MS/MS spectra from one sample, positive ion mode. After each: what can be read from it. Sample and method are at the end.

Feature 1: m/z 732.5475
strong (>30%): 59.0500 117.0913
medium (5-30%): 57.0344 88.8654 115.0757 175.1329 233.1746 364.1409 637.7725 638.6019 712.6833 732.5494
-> Tentatively PPG (12), CC(O)COC(C)COC(C)COC(C)COC(C)COC(C)COC(C)COC(C)COC(C)COC(C)COC(C)COC(C)CO (C36H74O13, [M+NH4]+). Class: Organooxygen compounds. (p = 0.67). Eluted at 4.6 min.
Possible structures for C36H74O13 [M+NH4]+ (probability): PPG (12), CC(O)COC(C)COC(C)COC(C)COC(C)COC(C)COC(C)COC(C)COC(C)COC(C)COC(C)COC(C)CO: 0.67; something else: 0.33
Fragment ions: 57.0344 = C3H5O+; 59.0500 = C3H7O+; 115.0757 = C6H11O2+; 117.0913 = C6H13O2+; 175.1329 = C9H19O3+; 732.5494 = precursor

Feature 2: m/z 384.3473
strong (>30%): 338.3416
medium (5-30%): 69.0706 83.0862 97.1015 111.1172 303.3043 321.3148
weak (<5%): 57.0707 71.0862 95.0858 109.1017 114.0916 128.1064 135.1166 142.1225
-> By mass alone: 111.1172 C8H15+, 97.1015 C7H13+, 83.0862 C6H11+, 69.0706 C5H9+. No formula scored well. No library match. Eluted at 4.3 min.

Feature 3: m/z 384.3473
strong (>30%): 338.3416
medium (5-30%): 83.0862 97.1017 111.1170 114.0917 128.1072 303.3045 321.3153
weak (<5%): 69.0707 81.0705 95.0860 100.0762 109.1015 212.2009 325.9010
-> Ion formula C23H46NO3+; adduct and structure open. Eluted at 4.6 min.

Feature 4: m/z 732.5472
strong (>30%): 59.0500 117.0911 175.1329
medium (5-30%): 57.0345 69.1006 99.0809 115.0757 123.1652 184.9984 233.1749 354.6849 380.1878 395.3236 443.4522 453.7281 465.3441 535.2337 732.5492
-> Tentatively PPG (12), CC(O)COC(C)COC(C)COC(C)COC(C)COC(C)COC(C)COC(C)COC(C)COC(C)COC(C)COC(C)CO (C36H74O13, [M+NH4]+). (p = 0.66). Eluted at 4.2 min.
Possible structures for C36H74O13 [M+NH4]+ (probability): PPG (12), CC(O)COC(C)COC(C)COC(C)COC(C)COC(C)COC(C)COC(C)COC(C)COC(C)COC(C)COC(C)CO: 0.66; something else: 0.34
Fragment ions: 57.0345 = C3H5O+; 59.0500 = C3H7O+; 99.0809 = C6H11O+; 115.0757 = C6H11O2+; 117.0911 = C6H13O2+; 175.1329 = C9H19O3+; 233.1749 = C12H25O4+; 732.5492 = precursor

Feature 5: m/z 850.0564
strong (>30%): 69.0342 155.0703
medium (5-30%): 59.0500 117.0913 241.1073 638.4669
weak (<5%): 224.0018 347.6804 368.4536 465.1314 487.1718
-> By mass alone: 117.0913 C6H13O2+, 69.0342 C4H5O+, 59.0500 C3H7O+. No formula scored well. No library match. Eluted at 4.1 min.

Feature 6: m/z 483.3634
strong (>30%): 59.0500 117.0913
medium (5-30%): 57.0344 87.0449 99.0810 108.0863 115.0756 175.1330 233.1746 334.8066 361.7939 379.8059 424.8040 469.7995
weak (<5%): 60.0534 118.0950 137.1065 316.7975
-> By mass alone: 117.0913 C6H13O2+, 115.0756 C6H11O2+, 99.0810 C6H11O+, 87.0449 C4H7O2+. No formula scored well. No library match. Eluted at 4.7 min.

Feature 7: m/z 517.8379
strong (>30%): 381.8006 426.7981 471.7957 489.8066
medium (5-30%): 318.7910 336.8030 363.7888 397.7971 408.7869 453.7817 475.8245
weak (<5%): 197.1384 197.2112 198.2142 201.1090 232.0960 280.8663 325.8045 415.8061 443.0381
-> Reads as inorganic or metal-containing ion. (p = 0.80). Eluted at 4.2 min.

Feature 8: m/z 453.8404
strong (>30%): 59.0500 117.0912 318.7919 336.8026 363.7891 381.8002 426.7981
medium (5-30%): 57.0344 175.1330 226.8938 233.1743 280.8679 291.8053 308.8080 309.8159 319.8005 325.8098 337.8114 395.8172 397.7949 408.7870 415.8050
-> Reads as inorganic or metal-containing ion. (p = 0.80). Eluted at 4.0 min.

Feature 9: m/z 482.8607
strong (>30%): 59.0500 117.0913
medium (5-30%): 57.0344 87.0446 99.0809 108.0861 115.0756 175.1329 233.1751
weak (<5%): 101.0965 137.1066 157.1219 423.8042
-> By mass alone: 117.0913 C6H13O2+, 115.0756 C6H11O2+, 99.0809 C6H11O+, 87.0446 C4H7O2+. No formula scored well. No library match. Eluted at 4.7 min.

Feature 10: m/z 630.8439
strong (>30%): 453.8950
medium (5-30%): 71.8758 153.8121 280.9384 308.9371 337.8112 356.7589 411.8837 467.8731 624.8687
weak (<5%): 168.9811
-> Reads as inorganic or metal-containing ion. (p = 0.80). Eluted at 3.9 min.

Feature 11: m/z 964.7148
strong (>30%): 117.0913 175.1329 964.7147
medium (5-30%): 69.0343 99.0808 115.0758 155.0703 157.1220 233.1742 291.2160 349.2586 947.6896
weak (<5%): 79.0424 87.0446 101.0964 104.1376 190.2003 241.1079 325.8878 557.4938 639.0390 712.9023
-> [M+NH4]+ of C48H98O17, probably CC(O)COC(C)COC(C)COC(C)COC(C)COC(C)COC(C)COC(C)COC(C)COC(C)COC(C)COC(C)COC(C)COC(C)COC(C)COC(C)CO. (p = 0.72). Eluted at 4.7 min.
Possible structures for C48H98O17 [M+NH4]+ (probability): CC(O)COC(C)COC(C)COC(C)COC(C)COC(C)COC(C)COC(C)COC(C)COC(C)COC(C)COC(C)COC(C)COC(C)COC(C)COC(C)CO: 0.72; something else: 0.28
Fragment ions: 69.0343 = C4H5O+; 99.0808 = C6H11O+; 101.0964 = C6H13O+; 115.0758 = C6H11O2+; 117.0913 = C6H13O2+; 155.0703 = C8H11O3+; 175.1329 = C9H19O3+; 947.6896 = C48H99O17+ loss of NH3; 964.7147 = precursor

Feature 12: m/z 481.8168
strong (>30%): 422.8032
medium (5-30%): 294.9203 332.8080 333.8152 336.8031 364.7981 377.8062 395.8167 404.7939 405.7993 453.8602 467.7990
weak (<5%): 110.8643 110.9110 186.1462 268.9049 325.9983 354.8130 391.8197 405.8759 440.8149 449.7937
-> Reads as inorganic or metal-containing ion. (p = 0.80). Eluted at 3.9 min.

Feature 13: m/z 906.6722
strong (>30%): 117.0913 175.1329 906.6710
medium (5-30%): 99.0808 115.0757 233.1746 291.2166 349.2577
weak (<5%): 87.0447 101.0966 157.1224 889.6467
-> [M+NH4]+ of C45H92O16, probably CC(O)COC(C)COC(C)COC(C)COC(C)COC(C)COC(C)COC(C)COC(C)COC(C)COC(C)COC(C)COC(C)COC(C)COC(C)CO. Class: Organooxygen compounds. (p = 0.76). Eluted at 4.1 min.
Possible structures for C45H92O16 [M+NH4]+ (probability): CC(O)COC(C)COC(C)COC(C)COC(C)COC(C)COC(C)COC(C)COC(C)COC(C)COC(C)COC(C)COC(C)COC(C)COC(C)CO: 0.76; something else: 0.24
Fragment ions: 99.0808 = C6H11O+; 101.0966 = C6H13O+; 115.0757 = C6H11O2+; 117.0913 = C6H13O2+; 175.1329 = C9H19O3+; 906.6710 = precursor

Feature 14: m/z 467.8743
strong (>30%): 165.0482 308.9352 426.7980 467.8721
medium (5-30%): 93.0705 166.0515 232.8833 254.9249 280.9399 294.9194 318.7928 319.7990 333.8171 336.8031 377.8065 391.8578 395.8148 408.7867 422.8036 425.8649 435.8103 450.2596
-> Reads as inorganic or metal-containing ion. (p = 0.65). Eluted at 4.5 min.

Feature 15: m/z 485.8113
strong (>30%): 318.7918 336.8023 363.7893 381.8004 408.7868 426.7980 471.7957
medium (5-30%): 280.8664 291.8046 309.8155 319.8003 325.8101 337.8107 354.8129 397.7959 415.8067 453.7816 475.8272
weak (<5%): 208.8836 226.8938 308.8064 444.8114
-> Reads as inorganic or metal-containing ion. (p = 0.80). Eluted at 4.2 min.

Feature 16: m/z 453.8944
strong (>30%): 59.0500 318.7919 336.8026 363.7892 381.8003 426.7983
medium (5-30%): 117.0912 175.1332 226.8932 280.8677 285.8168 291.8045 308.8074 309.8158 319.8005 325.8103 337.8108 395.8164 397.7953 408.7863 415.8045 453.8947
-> Reads as inorganic or metal-containing ion. (p = 0.80). Eluted at 4.0 min.

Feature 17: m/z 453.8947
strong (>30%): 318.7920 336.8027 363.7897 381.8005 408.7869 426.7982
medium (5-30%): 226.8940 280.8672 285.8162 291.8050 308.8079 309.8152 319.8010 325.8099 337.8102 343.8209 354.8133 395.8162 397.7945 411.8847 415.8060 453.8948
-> Reads as inorganic or metal-containing ion. (p = 0.80). Eluted at 4.7 min.

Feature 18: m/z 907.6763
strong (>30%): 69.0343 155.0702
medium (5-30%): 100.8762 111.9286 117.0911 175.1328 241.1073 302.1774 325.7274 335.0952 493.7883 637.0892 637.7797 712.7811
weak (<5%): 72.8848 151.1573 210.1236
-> By mass alone: 117.0911 C6H13O2+, 69.0343 C4H5O+. No formula scored well. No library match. Eluted at 4.4 min.

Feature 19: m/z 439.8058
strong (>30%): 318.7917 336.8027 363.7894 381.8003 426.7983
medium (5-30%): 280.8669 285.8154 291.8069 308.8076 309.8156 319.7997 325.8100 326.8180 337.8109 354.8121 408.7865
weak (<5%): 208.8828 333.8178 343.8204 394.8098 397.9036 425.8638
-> Reads as inorganic or metal-containing ion. (p = 0.80). Eluted at 4.5 min.

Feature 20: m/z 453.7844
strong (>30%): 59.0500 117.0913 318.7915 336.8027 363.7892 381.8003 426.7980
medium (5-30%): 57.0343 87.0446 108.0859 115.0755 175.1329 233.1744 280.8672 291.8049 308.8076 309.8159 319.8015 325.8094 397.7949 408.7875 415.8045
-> Reads as inorganic or metal-containing ion. A better scan would help confirm this. (p = 0.78). Eluted at 4.3 min.

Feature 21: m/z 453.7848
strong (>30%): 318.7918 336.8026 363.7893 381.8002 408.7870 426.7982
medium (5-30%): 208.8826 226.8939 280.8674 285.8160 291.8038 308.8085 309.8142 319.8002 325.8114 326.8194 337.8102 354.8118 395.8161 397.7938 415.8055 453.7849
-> Reads as inorganic or metal-containing ion. (p = 0.80). Eluted at 4.6 min.

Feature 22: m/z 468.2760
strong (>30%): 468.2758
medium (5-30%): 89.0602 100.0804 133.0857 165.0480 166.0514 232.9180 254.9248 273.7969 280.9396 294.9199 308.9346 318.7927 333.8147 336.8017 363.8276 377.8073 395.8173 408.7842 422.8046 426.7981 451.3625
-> By mass alone: 89.0602 C4H9O2+. Often a marker: 89.0602 (polyethylene glycol unit); isomers are possible. No formula scored well. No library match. Eluted at 4.6 min.

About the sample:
Organism or sample type: Natronolimnobius innermongolicus
Acquired on: Q Exactive
Strain: JCM 12255
Material: archaeal cells, intact polar lipids
Project: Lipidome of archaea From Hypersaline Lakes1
